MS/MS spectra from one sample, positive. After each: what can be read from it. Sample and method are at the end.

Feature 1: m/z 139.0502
68.997 | 26 [C3HO2+ (C3H6N2 lost)]; 70.099 | 1; 80.945 | 4; 93.045 | 26 [C5H5N2+ (CH2O2 lost)]; 95.060 | 20 [C5H7N2+ (CO2 lost)]; 97.040 | 2; 98.984 | 1; 111.008 | 8; 115.970 | 2; 116.965 | 12
121.039 | 100 [C6H5N2O+ (H2O lost)]; 139.050 | 96 [C6H7N2O2+ precursor]
What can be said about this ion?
Tentatively Urocanic acid, O=C(O)C=Cc1cnc[nH]1 (C6H6N2O2, [M+H]+).
Candidates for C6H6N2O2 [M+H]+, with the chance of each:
Urocanic acid, O=C(O)C=Cc1cnc[nH]1 (69%)
2-(1H-pyrimidin-6-ylidene)acetic acid, O=C(O)C=C1C=CN=CN1 (8%)
other (23%)

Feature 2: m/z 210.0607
57.992 | 4; 65.006 | 4; 65.090 | 8; 69.942 | 22; 116.966 | 7; 129.018 | 100 [C5H5O4+ (CH7NO3 lost)]; 139.003 | 32; 144.962 | 8; 147.029 | 23 [C5H7O5+ (CH5NO2 lost)]; 157.013 | 32 [C6H5O5+ (2 H2O + NH3 lost)]
164.071 | 7; 175.023 | 17 [C6H7O6+ (H2O + NH3 lost)]; 187.916 | 6; 192.048 | 3; 193.930 | 7; 194.038 | 6; 194.117 | 18; 194.164 | 4; 194.941 | 65; 195.087 | 14
195.912 | 3; 195.929 | 4; 196.061 | 5
Which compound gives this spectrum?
Tentatively Citric acid, O=C(O)CC(O)(CC(=O)O)C(=O)O or a related isomer (C6H8O7, [M+NH4]+).
Candidates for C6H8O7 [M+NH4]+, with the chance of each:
Citric acid, O=C(O)CC(O)(CC(=O)O)C(=O)O (33%)
other (67%)

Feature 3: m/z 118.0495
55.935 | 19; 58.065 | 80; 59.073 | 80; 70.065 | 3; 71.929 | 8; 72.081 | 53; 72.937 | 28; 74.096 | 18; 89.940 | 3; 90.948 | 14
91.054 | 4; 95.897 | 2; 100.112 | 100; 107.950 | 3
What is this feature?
Fragments with one fitting formula: 58.065 C3H8N+.

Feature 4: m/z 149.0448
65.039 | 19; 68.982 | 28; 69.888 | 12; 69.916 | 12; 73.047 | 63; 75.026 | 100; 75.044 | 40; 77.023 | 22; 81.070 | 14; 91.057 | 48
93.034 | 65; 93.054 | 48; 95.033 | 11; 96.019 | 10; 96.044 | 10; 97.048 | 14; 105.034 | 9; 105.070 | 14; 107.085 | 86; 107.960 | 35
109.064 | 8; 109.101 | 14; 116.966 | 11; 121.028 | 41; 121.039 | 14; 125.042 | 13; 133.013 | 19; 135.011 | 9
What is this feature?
Possibly a dimer of the ion at 75.026. Losses from the precursor: C2H2O3 to 75.044. Fragments with one fitting formula: 96.044 C5H6NO+, 96.019 C3H2N3O+, 93.054 C3H9O3+, 77.023 C2H5O3+, 75.044 C3H7O2+.

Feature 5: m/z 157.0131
53.939 | 16; 55.935 | 1; 56.965 | 1; 68.013 | 4; 68.997 | 66 [C3HO2+ (C3H4O3 lost)]; 69.883 | 1; 70.042 | 1; 70.942 | 3; 71.044 | 2; 88.952 | 4
97.008 | 2; 105.955 | 2; 106.992 | 3; 111.008 | 100 [C5H3O3+ (CH2O2 lost)]; 112.976 | 18; 116.966 | 5; 125.003 | 15; 125.071 | 13; 126.956 | 15; 129.018 | 3
133.950 | 11; 139.003 | 73; 144.966 | 7; 151.961 | 7; 157.013 | 4 [C6H5O5+ precursor]
What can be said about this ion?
Likely formula C6H4O5 ([M+H]+, ion C6H5O5+).
Candidates, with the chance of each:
2-hydroxy-6-oxopyran-4-carboxylic acid, O=C(O)c1cc(O)oc(=O)c1 as [M+H]+ (15%)
4-hydroxy-6-oxopyran-3-carboxylic acid, O=C(O)c1coc(=O)cc1O as [M+H]+ (7%)
Citric acid, O=C(O)CC(O)(CC(=O)O)C(=O)O as [M+H-2H2O]+ (6%)
other (72%)

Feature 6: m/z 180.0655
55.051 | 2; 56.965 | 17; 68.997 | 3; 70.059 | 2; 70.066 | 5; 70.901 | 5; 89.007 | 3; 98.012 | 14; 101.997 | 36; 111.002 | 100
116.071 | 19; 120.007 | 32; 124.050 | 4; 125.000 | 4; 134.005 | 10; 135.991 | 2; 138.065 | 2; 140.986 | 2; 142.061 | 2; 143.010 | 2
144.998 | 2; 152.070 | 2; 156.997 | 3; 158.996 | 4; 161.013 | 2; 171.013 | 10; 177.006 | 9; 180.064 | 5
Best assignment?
Ion formula probably C9H10NO3+. Much of the strong signal is not assigned to this ion.

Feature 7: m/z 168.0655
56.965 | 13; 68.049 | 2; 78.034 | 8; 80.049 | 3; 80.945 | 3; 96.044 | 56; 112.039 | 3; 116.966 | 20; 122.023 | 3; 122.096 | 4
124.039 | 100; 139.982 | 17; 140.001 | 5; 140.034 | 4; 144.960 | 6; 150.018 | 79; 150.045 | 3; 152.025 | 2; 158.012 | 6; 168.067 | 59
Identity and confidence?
Fragments with one fitting formula: 124.039 C6H6NO2+, 78.034 C5H4N+.

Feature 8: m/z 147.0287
51.068 | 1; 61.029 | 2; 65.997 | 1; 68.921 | 1; 68.997 | 80 [C3HO2+ (C2H6O3 lost)]; 70.027 | 2; 70.083 | 8; 86.060 | 19; 87.007 | 24 [C3H3O3+ (C2H4O2 lost)]; 91.054 | 9
97.036 | 4; 100.981 | 5; 101.046 | 1; 119.085 | 6; 123.965 | 1; 127.030 | 3; 129.018 | 100 [C5H5O4+ (H2O lost)]
What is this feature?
Tentatively Acetonedicarboxylic acid, O=C(O)CC(=O)CC(=O)O (C5H6O5, [M+H]+). This spectrum alone may not be enough to confirm it.
Candidates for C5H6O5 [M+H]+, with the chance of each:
Acetonedicarboxylic acid, O=C(O)CC(=O)CC(=O)O (53%)
other (47%)

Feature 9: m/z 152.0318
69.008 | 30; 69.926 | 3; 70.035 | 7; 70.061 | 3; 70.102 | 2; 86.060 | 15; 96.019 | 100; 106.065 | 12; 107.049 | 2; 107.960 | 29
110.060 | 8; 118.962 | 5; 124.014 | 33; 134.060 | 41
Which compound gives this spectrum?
Fragments with one fitting formula: 96.019 C3H2N3O+.

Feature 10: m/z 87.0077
56.965 | 70; 59.931 | 11; 68.997 | 100 [C3HO2+ (H2O lost)]; 69.034 | 12
Which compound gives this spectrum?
Likely formula C3H2O3 ([M+H]+, ion C3H3O3+).

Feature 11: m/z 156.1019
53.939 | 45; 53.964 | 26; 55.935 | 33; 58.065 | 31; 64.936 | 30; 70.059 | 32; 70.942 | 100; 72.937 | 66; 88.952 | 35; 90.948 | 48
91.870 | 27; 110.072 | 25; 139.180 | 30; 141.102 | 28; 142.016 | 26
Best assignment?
Ion formula probably C8H14NO2+. Much of the strong signal is not assigned to this ion.

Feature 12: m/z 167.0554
55.030 | 1; 56.965 | 2; 70.040 | 13; 70.880 | 4; 81.070 | 4; 96.019 | 2; 98.035 | 14 [C3H4N3O+ (C3H3NO lost)]; 107.085 | 2; 111.080 | 2; 124.014 | 3
126.030 | 29 [C4H4N3O2+ (C2H3N lost)]; 141.040 | 100 [C4H5N4O2+ (C2H2 lost)]; 151.024 | 8 [C5H3N4O2+ (CH4 lost)]; 152.009 | 39
What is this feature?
Ion formula probably C6H7N4O2+.

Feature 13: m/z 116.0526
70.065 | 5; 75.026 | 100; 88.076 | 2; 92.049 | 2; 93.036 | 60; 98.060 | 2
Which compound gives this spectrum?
Probably not a sample metabolite as such: aluminium adduct ion, AlC3H9N2O+.

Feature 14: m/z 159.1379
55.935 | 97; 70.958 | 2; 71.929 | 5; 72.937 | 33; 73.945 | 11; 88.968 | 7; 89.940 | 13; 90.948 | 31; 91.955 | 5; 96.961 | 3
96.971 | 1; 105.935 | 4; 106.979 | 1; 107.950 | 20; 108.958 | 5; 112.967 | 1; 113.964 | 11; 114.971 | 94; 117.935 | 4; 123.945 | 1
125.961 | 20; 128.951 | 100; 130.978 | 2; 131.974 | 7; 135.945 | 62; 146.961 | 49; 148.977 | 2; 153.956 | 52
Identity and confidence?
Likely inorganic or metal-containing ion.

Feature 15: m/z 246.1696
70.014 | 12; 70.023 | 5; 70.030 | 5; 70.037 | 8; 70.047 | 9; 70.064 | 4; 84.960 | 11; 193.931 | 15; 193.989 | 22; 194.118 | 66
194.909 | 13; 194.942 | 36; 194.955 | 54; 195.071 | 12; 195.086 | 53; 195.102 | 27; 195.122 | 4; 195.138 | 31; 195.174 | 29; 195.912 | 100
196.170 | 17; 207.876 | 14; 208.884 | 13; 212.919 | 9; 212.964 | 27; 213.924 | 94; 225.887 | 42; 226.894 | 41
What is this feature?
Ion formula probably C12H24NO4+. Much of the strong signal is not assigned to this ion.

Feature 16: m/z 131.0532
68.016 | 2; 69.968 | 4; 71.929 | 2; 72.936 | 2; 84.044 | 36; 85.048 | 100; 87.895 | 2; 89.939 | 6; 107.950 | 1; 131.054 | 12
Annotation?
Losses from the precursor: CH2O2 to 85.048.

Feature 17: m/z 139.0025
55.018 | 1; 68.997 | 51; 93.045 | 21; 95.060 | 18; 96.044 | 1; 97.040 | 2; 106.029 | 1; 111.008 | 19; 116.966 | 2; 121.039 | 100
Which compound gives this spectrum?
Ion formula probably C6H3O4+. This spectrum alone may not be enough to confirm it. Much of the strong signal is not assigned to this ion.

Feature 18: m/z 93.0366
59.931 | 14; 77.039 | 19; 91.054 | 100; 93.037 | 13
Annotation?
Ion formula probably C3H9OS+. Much of the strong signal is not assigned to this ion.

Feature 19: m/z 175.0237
55.018 | 2; 56.965 | 1; 68.997 | 100 [C3HO2+ (C3H6O4 lost)]; 70.061 | 7; 84.959 | 2; 87.007 | 4 [C3H3O3+ (C3H4O3 lost)]; 91.054 | 2; 98.984 | 12; 111.007 | 8 [C5H3O3+ (CH2O2 + H2O lost)]; 164.950 | 1
What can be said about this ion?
Ion formula C6H7O6+; adduct and structure open.
Candidates, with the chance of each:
Citric acid, O=C(O)CC(O)(CC(=O)O)C(=O)O as [M+H-H2O]+ (26%)
3,4-dihydroxyhexa-2,4-dienedioic acid, O=C(O)C=C(O)C(O)=CC(=O)O as [M+H]+ (12%)
Aconitic acid, O=C(O)C=C(CC(=O)O)C(=O)O as [M+H]+ (8%)
2,4-dioxohexanedioic acid, O=C(O)CC(=O)CC(=O)C(=O)O as [M+H]+ (in silico) (5%)
other (49%)
